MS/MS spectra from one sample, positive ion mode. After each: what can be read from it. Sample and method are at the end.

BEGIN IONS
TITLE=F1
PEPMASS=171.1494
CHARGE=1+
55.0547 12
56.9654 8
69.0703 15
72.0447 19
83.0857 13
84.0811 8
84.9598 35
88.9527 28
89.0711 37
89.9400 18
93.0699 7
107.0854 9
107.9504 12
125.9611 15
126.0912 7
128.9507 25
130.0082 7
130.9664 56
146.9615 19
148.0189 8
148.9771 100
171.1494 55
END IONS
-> Tentative composition C9H19N2O+. Some main peaks are unassigned, so the spectrum may be mixed. tR 1.2 min.

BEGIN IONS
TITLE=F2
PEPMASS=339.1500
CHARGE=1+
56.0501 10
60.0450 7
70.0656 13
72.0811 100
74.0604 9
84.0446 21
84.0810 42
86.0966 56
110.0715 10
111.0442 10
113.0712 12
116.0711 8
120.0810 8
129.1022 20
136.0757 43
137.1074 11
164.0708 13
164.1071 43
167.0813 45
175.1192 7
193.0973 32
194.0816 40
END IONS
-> Small ions: 137.1074 C8H13N2+, 120.0810 C8H10N+, 116.0711 C5H10NO2+, 113.0712 C5H9N2O+, 86.0966 C5H12N+, 84.0810 C5H10N+, 84.0446 C4H6NO+, 74.0604 C3H8NO+, 72.0811 C4H10N+, 70.0656 C4H8N+, 60.0450 C2H6NO+, 56.0501 C3H6N+. Commonly read as 86.0966 (leucine or isoleucine immonium), 84.0810 (lysine or pipecolate immonium), 84.0446 (glutamate or glutamine fragment), though other structures fit. tR 1.4 min.

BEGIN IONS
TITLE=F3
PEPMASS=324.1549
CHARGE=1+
60.0450 29 C2H6NO+
70.0655 25 C4H8N+
72.0812 27 C4H10N+
84.0446 8 C4H6NO+
84.0810 31 C5H10N+
85.0285 5 C4H5O2+
86.0965 43 C5H12N+
87.0556 13 C3H7N2O+
120.0809 59 C8H10N+
121.0843 5
129.1022 24 C6H13N2O+ loss of C9H9NO4
131.0816 100 C5H11N2O2+ loss of C10H11NO3
136.0756 8 C8H10NO+ loss of C7H12N2O4
159.0287 11 C6H7O5+ loss of C9H15N3
159.0767 43 C6H11N2O3+ loss of C9H11NO2
166.0865 74 C9H12NO2+ loss of C6H10N2O3
167.0897 5
250.0818 6 C11H12N3O4+ loss of C4H10O
253.1177 6 C12H17N2O4+ loss of C3H5NO
279.1944 5
296.1956 7
306.1451 5 C15H20N3O4+ loss of H2O
END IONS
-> [M+H]+ of C15H21N3O5; a weak lead is Ser-Ala-Phe, CC(NC(=O)C(N)CO)C(=O)NC(Cc1ccccc1)C(=O)O or something close to it. Class: Polypeptides. tR 1.3 min.
Structure candidates for C15H21N3O5 [M+H]+, most likely first: Ser-Ala-Phe, CC(NC(=O)C(N)CO)C(=O)NC(Cc1ccccc1)C(=O)O (0.64) | other (0.36)

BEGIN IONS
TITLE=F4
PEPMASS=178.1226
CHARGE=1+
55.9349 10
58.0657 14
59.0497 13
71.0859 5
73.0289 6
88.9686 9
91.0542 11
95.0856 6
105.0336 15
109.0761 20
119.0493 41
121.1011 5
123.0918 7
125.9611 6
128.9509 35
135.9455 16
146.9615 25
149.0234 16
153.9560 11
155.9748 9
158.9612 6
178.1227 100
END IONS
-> [M]+ of C11H16NO; best candidate, uncertain: trimethyl(phenacyl)azanium, C[N+](C)(C)CC(=O)c1ccccc1. tR 1.3 min.

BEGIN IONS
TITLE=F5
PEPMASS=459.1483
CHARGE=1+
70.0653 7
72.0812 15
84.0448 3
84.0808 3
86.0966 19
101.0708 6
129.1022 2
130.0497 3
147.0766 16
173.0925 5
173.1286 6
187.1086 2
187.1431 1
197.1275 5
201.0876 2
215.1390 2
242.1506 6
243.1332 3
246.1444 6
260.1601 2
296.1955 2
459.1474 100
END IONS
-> Small ions: 130.0497 C5H8NO3+, 101.0708 C4H9N2O+, 86.0966 C5H12N+, 84.0808 C5H10N+, 84.0448 C4H6NO+, 72.0812 C4H10N+, 70.0653 C4H8N+. Commonly read as 86.0966 (leucine or isoleucine immonium), 70.0653 (proline immonium), though other structures fit. tR 1.3 min.

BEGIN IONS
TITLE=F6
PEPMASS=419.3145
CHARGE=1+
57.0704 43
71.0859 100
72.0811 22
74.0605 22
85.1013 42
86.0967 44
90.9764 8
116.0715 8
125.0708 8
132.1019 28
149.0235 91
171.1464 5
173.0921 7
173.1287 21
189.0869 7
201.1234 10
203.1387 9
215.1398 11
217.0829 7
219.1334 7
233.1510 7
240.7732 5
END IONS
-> Small ions: 116.0715 C5H10NO2+, 86.0967 C5H12N+, 85.1013 C6H13+, 74.0605 C3H8NO+, 72.0811 C4H10N+, 71.0859 C5H11+, 57.0704 C4H9+. Commonly read as 86.0967 (leucine or isoleucine immonium), though other structures fit. tR 1.2 min.

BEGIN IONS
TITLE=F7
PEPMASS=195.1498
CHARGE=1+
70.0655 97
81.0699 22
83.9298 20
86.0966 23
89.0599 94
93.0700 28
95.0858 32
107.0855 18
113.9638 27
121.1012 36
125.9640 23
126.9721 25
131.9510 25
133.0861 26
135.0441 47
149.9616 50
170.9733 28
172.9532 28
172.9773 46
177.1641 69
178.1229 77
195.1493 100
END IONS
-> Ion formula C11H19N2O+; adduct and structure open. This scan alone may not settle the call. tR 1.3 min.

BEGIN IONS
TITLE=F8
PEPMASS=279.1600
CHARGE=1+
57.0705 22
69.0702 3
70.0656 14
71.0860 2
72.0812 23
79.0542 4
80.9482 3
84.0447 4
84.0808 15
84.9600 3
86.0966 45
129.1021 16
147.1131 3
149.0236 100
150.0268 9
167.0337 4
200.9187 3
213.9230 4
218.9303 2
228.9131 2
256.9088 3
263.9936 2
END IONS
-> Small ions: 86.0966 C5H12N+, 84.0808 C5H10N+, 72.0812 C4H10N+, 70.0656 C4H8N+, 57.0705 C4H9+. Commonly read as 86.0966 (leucine or isoleucine immonium), 84.0808 (lysine or pipecolate immonium), though other structures fit. tR 1.3 min.

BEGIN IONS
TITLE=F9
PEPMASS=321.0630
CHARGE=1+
56.0501 4
70.0655 13 C4H8N+
72.0811 12 C4H10N+
84.0446 4
84.0808 11 C5H10N+
86.0967 30 C5H12N+
101.0592 3
104.0528 14 C4H10NS+
107.0488 3
110.0710 4 C5H8N3+
120.0813 3
127.0867 5 C6H11N2O+ loss of C5H3N2NaO3S
129.1023 10
130.0506 15 C5H8NO3+ loss of C6H6N3NaOS
136.0757 3
143.1178 4
150.0587 4 C5H12NO2S+ loss of C6H2N3NaO2
159.0280 100 C5H4N4NaO+ loss of C6H10O3S
160.0315 4
175.0903 4
175.1182 3
208.1067 3
END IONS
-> [M+Na]+ of C11H14N4O4S; a weak lead is 5'-Methylthioinosine, CSCC1OC(n2cnc3c(=O)[nH]cnc32)C(O)C1O or something close to it. tR 1.3 min.
Structure candidates for C11H14N4O4S [M+Na]+, most likely first: 5'-Methylthioinosine, CSCC1OC(n2cnc3c(=O)[nH]cnc32)C(O)C1O (0.24) | CC1(n2cnc3c(=O)[nH]cnc32)OC(CO)C(O)C1S (0.06) | other (0.70)

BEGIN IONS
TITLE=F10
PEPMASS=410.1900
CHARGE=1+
60.0450 3
70.0656 12 C4H8N+
72.0811 100 C4H10N+
74.0605 3
84.0447 4 C4H6NO+
84.0807 3
86.0968 24 C5H12N+
87.0555 4 C3H7N2O+
88.0396 3
102.0551 19 C4H8NO2+
112.0870 3
120.0807 12 C8H10N+
129.1020 4
136.0756 12 C8H10NO+
143.1176 4
182.0810 12 C9H12NO3+
183.1127 3
201.1235 57 C9H17N2O3+
216.0982 4 C8H14N3O4+ loss of C11H14O3
229.1189 29 C10H17N2O4+ loss of C9H11NO3
247.1085 8 C13H15N2O3+ loss of C6H13NO4
293.1134 5 C14H17N2O5+ loss of C5H11NO2
END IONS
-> [M+H]+ of C19H27N3O7; a weak lead is Glu-Val-Tyr, CC(C)C(NC(=O)C(N)CCC(=O)O)C(=O)NC(Cc1ccc(O)cc1)C(=O)O or something close to it. tR 1.4 min.
Structure candidates for C19H27N3O7 [M+H]+, most likely first: Val-Glu-Tyr, CC(C)C(N)C(=O)NC(CCC(=O)O)C(=O)NC(Cc1ccc(O)cc1)C(=O)O (0.15) | Glu-Val-Tyr, CC(C)C(NC(=O)C(N)CCC(=O)O)C(=O)NC(Cc1ccc(O)cc1)C(=O)O (0.09) | other (0.76)

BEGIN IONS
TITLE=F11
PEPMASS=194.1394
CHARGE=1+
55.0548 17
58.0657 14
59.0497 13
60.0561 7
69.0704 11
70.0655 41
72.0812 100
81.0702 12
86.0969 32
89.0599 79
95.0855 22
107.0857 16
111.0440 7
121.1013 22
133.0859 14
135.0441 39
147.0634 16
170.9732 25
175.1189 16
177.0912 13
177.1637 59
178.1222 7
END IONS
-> Tentative composition C9H16N5+. This spectrum alone may not be enough to confirm it. tR 1.4 min.

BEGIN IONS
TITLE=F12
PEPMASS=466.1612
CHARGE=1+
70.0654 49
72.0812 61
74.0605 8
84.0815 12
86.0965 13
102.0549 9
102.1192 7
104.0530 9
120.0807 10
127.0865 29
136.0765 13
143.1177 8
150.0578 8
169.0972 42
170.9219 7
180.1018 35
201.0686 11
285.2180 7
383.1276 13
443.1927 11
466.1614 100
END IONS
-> Small ions: 136.0765 C8H10NO+, 120.0807 C8H10N+, 102.0549 C4H8NO2+, 86.0965 C5H12N+, 84.0815 C5H10N+, 74.0605 C3H8NO+, 72.0812 C4H10N+, 70.0654 C4H8N+. Commonly read as 136.0765 (tyrosine immonium), 120.0807 (phenylalanine immonium), 86.0965 (leucine or isoleucine immonium), though other structures fit. Formula candidates: C25H28N3O2S2+ 0.12. tR 1.4 min.

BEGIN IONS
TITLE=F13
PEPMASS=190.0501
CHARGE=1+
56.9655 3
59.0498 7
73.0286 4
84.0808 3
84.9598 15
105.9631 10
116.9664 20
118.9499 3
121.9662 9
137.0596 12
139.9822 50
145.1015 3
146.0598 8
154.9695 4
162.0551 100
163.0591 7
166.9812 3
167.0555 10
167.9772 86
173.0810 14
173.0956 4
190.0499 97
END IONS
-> [M+H]+ of C10H7NO3, probably Kynurenic acid, O=C(O)c1cc(=O)c2ccccc2[nH]1. Some main peaks are unassigned, so the spectrum may be mixed. tR 1.3 min.

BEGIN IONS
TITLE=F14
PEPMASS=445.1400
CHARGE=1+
70.0656 24 C4H8N+
72.0811 49 C4H10N+
73.0471 24
84.0811 13 C5H10N+
86.0966 38 C5H12N+
91.0574 61 C4H11S+
116.0702 7 C5H10NO2+
129.1027 6 C6H13N2O+
129.1389 13 C7H17N2+
146.1652 100
147.0760 6 C5H11N2O3+
167.0557 27 C5H11O6+
173.1282 6 C8H17N2O2+
184.0964 6 C9H14NO3+
200.1399 7
225.0435 8
261.1260 7
347.1646 58 C15H27N2O5S+ loss of H3PO4
348.1665 6
359.0295 38 C9H16N2O9PS+ loss of C6H14
360.0306 12
445.1454 49 C15H30N2O9PS+ (precursor)
END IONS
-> Likely formula C15H29N2O9PS ([M+H]+, ion C15H30N2O9PS+). Class: Carboxylic acids and derivatives. This scan alone may not settle the call. tR 1.4 min.
Structure candidates for C15H29N2O9PS [M+H]+, most likely first: CC(O)CC(=O)SCCNC(=O)CCNC(=O)C(O)C(C)(C)COP(=O)(O)O (in silico) (0.13) | other (0.87)

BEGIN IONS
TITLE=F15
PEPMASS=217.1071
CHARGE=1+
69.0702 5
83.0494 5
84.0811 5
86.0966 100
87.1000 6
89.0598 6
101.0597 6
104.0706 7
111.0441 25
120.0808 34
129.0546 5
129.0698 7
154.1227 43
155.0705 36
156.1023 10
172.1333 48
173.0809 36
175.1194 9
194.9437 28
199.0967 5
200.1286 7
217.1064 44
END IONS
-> Small ions: 120.0808 C8H10N+, 89.0598 C4H9O2+, 86.0966 C5H12N+, 84.0811 C5H10N+, 69.0702 C5H9+. Commonly read as 120.0808 (phenylalanine immonium), 86.0966 (leucine or isoleucine immonium), though other structures fit. tR 1.2 min.

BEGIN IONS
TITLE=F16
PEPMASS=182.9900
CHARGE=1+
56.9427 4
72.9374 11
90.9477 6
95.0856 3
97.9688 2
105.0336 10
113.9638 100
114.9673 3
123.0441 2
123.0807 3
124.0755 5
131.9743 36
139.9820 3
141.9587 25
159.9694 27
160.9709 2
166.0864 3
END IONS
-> Reads as inorganic or metal-containing ion. tR 1.4 min.

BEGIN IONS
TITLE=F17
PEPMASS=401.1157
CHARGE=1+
70.0655 10 C4H8N+
72.0811 13 C4H10N+
84.0810 2
86.0966 12 C5H12N+
88.0215 3
99.0554 6 C4H7N2O+
103.0211 5 C4H7OS+
116.0710 3
129.1020 2
142.0864 10 C7H12NO2+
159.0589 24 C6H11N2OS+
174.0579 3
175.0538 6 C6H11N2O2S+
184.0966 11 C9H14NO3+
201.0689 6
215.1388 5 C10H19N2O3+ loss of C3H7O5PS
261.1266 2
303.1368 100 C13H23N2O4S+ loss of H3PO4
304.1401 17
384.2254 2
END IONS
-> [M+H]+ of C13H25N2O8PS; best candidate, uncertain: S-acetylphosphopantotheine, CC(=O)SCCNC(=O)CCNC(=O)C(O)C(C)(C)COP(=O)(O)O. Class: Carboxylic acids and derivatives. tR 1.3 min.
Structure candidates for C13H25N2O8PS [M+H]+, most likely first: S-acetylphosphopantotheine, CC(=O)SCCNC(=O)CCNC(=O)C(O)C(C)(C)COP(=O)(O)O (0.66) | other (0.34)

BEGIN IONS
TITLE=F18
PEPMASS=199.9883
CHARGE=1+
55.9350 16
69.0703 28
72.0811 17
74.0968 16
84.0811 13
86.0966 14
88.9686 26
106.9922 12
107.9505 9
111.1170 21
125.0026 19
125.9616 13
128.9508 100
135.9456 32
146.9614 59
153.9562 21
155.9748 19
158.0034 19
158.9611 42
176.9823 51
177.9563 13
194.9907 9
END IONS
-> Reads as inorganic or metal-containing ion. tR 1.3 min.

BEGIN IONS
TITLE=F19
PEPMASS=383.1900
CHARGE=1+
70.0655 13 C4H8N+
72.0811 19 C4H10N+
74.0604 4 C3H8NO+
84.0811 8 C5H10N+
86.0966 22 C5H12N+
89.1070 4 C4H13N2+
110.0714 22 C5H8N3+
116.0710 7 C5H10NO2+
120.0810 15 C8H10N+
126.0553 4 C6H8NO2+
129.1022 8 C6H13N2O+
136.0759 4 C8H10NO+
157.0985 4
166.0857 6 C9H12NO2+
180.1026 26 C10H14NO2+
189.0873 7 C7H13N2O4+ loss of C8H15N2NaO2
201.1231 4 C9H17N2O3+ loss of C6H11N2NaO3
213.1224 5
264.1479 4 C14H20N2O3+•
339.1634 8 C13H24N4NaO5+ loss of C2H4O
365.1786 6 C15H26N4NaO5+ loss of H2O
383.1908 100 C15H28N4NaO6+ (precursor)
END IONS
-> Likely formula C15H28N4O6 ([M+Na]+, ion C15H28N4NaO6+). This ion alone may not settle the call. tR 1.4 min.

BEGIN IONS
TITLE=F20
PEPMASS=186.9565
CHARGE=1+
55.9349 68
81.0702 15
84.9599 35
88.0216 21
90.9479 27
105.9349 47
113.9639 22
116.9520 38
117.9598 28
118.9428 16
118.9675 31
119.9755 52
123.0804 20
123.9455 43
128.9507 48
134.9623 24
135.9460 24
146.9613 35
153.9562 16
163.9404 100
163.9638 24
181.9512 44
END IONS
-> Reads as inorganic or metal-containing ion. tR 1.3 min.

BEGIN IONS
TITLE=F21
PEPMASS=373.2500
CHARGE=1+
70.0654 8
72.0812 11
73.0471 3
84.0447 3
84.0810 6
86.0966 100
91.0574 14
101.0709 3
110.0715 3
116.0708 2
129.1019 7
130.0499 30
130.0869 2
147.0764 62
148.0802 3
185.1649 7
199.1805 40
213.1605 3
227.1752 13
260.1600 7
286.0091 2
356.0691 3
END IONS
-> Small ions: 130.0499 C5H8NO3+, 86.0966 C5H12N+, 84.0810 C5H10N+, 72.0812 C4H10N+, 70.0654 C4H8N+. Commonly read as 86.0966 (leucine or isoleucine immonium), though other structures fit. Formula candidates: C22H33N2O3+ 0.12. tR 1.2 min.

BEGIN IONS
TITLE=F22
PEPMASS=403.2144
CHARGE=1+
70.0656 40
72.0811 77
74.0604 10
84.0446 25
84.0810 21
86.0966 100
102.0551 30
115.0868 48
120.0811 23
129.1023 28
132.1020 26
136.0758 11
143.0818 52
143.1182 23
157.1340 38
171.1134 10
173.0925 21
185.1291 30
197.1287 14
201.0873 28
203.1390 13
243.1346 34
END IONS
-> Small ions: 120.0811 C8H10N+, 115.0868 C5H11N2O+, 102.0551 C4H8NO2+, 86.0966 C5H12N+, 84.0810 C5H10N+, 84.0446 C4H6NO+, 74.0604 C3H8NO+, 72.0811 C4H10N+, 70.0656 C4H8N+. Commonly read as 120.0811 (phenylalanine immonium), 86.0966 (leucine or isoleucine immonium), 84.0810 (lysine or pipecolate immonium), though other structures fit. tR 1.4 min.

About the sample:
Organism: Rattus norvegicus
Instrument: Q Exactive
Preparation in this study: Fecal pellets (50 mg) extracted with 50% MeOH, bead homogenized, lyophilized, resuspended in 50% MeOH; Vanquish UHPLC Kinetex C18, Q Exactive, positive mode, MS/MS.
Material: feces
Project: ONR RatStudy
